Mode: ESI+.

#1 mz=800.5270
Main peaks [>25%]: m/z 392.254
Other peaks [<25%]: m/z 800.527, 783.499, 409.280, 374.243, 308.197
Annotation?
C42H70N7O8+; most likely C21H33N3O4 as [2M+NH4]+. No structure assigned. Another ion of the same compound would help confirm this. Estimated probability 0.78. It comes off at 0.8 min.
Peak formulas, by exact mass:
308.197 C16H26N3O3+
783.499 C42H67N6O8+ (NH3 lost)
800.527 C42H70N7O8+ (precursor)

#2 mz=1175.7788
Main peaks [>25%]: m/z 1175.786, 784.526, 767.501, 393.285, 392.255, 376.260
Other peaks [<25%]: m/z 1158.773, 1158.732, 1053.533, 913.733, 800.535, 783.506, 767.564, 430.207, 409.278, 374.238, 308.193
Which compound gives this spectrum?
Best ion formula, uncertain: C58H103N12O13+. Estimated probability 0.64. It comes off at 0.8 min.
Chance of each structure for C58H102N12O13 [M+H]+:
Trichorozin-III, CCC(C)C(NC(=O)C(CC(N)=O)NC(=O)C(C)(C)NC(C)=O)C(=O)NC(CC(C)C)C(=O)NC(C)(C)C(=O)N1CCCC1C(=O)NC(C(=O)NC(CC(C)C)C(=O)NC(C)(C)C(=O)N1CCCC1C(=O)NC(CO)CC(C)C)C(C)CC (6%)
Hypomurocin A-4, CCC(C)C(NC(=O)C(CCC(N)=O)NC(=O)C(C)(C)NC(C)=O)C(=O)NC(C(=O)NC(C)(C)C(=O)N1CCCC1C(=O)NC(CC(C)C)C(=O)NC(CC(C)C)C(=O)NC(C)(C)C(=O)N1CCCC1C(=O)NC(CO)CC(C)C)C(C)C (6%)
Hypomurocin A-2, CCC(C)(NC(C)=O)C(=O)NC(CCC(N)=O)C(=O)NC(C(=O)NC(C(=O)NC(C)(C)C(=O)N1CCCC1C(=O)NC(CC(C)C)C(=O)NC(CC(C)C)C(=O)NC(C)(C)C(=O)N1CCCC1C(=O)NC(CO)CC(C)C)C(C)C)C(C)C (6%)
CCC(C)C(NC(=O)C(CC(N)=O)NC(=O)C(C)(C)NC(C)=O)C(=O)NC(C(=O)NC(C)(C)C(=O)N1CCCC1C(=O)NC(CC(C)C)C(=O)NC(CC(C)C)C(=O)NC(C)(C)C(=O)N1CCCC1C(=O)NC(CO)CC(C)C)C(C)CC (4%)
other (78%)

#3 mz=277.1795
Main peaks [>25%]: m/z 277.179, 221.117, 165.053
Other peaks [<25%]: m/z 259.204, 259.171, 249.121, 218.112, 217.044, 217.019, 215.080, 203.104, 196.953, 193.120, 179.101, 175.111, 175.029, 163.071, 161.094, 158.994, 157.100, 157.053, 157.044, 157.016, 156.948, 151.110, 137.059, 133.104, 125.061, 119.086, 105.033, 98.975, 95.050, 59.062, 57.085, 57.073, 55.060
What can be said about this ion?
Best ion formula, uncertain: C17H25O3+. A better scan would help confirm this. It comes off at 0.8 min.

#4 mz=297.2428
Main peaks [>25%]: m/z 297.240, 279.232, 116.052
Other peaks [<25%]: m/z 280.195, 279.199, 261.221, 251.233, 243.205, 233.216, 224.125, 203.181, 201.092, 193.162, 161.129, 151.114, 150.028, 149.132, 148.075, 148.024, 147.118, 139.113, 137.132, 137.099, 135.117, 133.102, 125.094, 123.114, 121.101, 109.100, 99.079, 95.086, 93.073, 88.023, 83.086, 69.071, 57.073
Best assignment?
Mass differences fit H2O to 279.232. Ranked ion formulas (unconfirmed): C18H33O3+, score 0.87. If right, neutral C18H32O3, [M+H]+. Assuming C18H33O3+: peaks explained: 279.232 C18H31O2+, 261.221 C18H29O+, 203.181 C15H23+, 139.113 C9H15O+, 137.132 C10H17+, 135.117 C10H15+, 133.102 C10H13+, 121.101 C9H13+, 95.086 C7H11+, 83.086 C6H11+, 69.071 C5H9+. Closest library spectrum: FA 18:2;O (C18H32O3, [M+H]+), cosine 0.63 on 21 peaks; too weak to name it. It comes off at 0.8 min.

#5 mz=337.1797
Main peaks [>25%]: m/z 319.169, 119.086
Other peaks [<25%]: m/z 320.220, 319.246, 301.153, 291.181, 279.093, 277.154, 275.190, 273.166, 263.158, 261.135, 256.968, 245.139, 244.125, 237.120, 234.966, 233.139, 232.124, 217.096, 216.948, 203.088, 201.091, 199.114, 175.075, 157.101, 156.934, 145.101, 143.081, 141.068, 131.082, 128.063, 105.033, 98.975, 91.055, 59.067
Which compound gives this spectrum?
C22H25O3+; most likely C22H24O3 as [M+H]+. No structure assigned. Estimated probability 0.76. It comes off at 0.8 min.
Peak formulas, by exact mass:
91.055 C7H7+
105.033 C7H5O+
119.086 C9H11+
145.101 C11H13+
157.101 C12H13+
175.075 C11H11O2+
201.091 C13H13O2+
273.166 C21H21+ (CH2O2 + H2O lost)
319.169 C22H23O2+ (H2O lost)

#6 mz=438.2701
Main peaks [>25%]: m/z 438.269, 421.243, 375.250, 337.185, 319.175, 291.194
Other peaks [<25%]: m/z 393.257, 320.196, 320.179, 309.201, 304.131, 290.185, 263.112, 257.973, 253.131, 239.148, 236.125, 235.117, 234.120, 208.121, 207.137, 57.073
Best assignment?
C21H36N5O5+; most likely C21H32N4O5 as [M+NH4]+. No structure assigned. Estimated probability 0.83. It comes off at 0.9 min.
Peak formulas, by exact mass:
236.125 C8H18N3O5+
291.194 C13H27N2O5+
319.175 C16H23N4O3+
421.243 C21H33N4O5+ (NH3 lost)
438.269 C21H36N5O5+ (precursor)
Chance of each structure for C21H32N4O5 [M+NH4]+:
CC(C)(C)C(=O)Nc1cc(NC(=O)C(C)(C)C)c([N+](=O)[O-])cc1NC(=O)C(C)(C)C (in silico) (20%)
other (80%)

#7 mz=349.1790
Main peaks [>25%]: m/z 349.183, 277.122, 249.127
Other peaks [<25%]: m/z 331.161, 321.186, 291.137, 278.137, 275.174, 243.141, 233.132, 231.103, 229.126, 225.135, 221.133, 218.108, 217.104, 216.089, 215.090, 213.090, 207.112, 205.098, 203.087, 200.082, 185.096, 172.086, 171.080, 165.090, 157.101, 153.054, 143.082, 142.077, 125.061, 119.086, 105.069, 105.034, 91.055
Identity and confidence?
Mass differences fit CO to 321.186. Small ions: 157.101 C12H13+, 119.086 C9H11+, 91.055 C7H7+. Ranked ion formulas (unconfirmed): C18H30NaO3S+, score 0.11. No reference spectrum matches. It comes off at 0.9 min.

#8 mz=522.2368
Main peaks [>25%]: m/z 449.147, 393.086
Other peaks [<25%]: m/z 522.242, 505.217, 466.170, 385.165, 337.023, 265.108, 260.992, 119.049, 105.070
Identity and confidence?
Ranked ion formulas (unconfirmed): C23H40NO10S+, score 0.30. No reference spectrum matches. It comes off at 0.9 min.

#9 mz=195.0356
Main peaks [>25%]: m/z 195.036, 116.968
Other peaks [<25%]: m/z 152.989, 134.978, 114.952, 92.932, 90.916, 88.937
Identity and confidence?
Likely inorganic or metal-containing ion. A better scan would help confirm this. Estimated probability 0.78. It comes off at 1.0 min.

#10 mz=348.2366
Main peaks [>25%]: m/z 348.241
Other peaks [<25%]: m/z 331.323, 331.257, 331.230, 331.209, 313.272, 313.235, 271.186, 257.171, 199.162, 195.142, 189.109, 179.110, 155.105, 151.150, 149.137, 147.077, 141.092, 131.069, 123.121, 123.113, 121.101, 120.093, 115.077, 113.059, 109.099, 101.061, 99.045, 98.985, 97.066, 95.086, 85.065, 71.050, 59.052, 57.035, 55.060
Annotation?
Best ion formula, uncertain: C17H34NO6+. It comes off at 1.0 min.

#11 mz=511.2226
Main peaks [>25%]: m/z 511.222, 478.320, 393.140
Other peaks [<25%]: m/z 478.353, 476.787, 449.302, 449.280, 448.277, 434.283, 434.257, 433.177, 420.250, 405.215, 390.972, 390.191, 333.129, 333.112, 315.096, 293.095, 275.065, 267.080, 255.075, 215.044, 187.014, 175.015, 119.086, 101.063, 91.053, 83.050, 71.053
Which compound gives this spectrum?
Mass differences fit C6H6 to 433.177. Small ions: 119.086 C9H11+. No formula scored well. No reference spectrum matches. It comes off at 1.0 min.

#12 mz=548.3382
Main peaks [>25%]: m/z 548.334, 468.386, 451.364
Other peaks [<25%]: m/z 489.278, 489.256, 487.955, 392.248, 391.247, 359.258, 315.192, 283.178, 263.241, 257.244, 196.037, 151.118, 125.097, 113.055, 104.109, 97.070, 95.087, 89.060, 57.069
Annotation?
Mass differences fit SO3 to 468.386. Small ions: 89.060 C4H9O2+. No formula scored well. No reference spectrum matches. It comes off at 1.0 min.

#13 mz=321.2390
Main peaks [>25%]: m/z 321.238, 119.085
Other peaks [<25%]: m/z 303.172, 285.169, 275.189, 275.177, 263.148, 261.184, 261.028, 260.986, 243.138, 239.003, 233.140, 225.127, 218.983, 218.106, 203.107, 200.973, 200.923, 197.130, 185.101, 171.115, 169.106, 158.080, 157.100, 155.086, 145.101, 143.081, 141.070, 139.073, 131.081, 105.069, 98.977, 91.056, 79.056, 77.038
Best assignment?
Best ion formula, uncertain: C18H34NaO3+. Estimated probability 0.51. It comes off at 1.1 min.
Peak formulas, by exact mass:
77.038 C6H5+
105.069 C8H9+
119.085 C9H11+
139.073 C6H12NaO2+
145.101 C11H13+
321.238 C18H34NaO3+ (precursor)

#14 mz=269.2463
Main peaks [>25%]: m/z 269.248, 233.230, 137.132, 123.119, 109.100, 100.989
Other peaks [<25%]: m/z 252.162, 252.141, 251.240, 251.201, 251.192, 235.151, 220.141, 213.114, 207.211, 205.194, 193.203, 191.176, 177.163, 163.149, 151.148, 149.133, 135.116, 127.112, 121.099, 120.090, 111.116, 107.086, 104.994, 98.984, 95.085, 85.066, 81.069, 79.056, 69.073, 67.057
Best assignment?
Composition C17H33O2+; not identified further. A better scan would help confirm this. It comes off at 1.1 min.

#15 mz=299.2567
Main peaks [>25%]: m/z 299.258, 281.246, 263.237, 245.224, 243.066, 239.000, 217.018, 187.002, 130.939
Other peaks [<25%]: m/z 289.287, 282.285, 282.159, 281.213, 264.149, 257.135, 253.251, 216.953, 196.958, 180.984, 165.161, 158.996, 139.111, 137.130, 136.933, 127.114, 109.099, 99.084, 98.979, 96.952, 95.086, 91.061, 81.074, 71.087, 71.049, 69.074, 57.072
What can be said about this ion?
Best ion formula, uncertain: C18H35O3+. Much of the strong signal is not assigned to this ion. It comes off at 1.1 min.

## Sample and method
Organism: Mus musculus
Run details: method: positive ion mode; health: diabetic; genotype: db/db diabetic; material: Plasma
Study: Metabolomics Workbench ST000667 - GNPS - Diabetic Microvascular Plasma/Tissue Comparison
Keywords: Metabolomics Workbench, ST000667, MS analysis
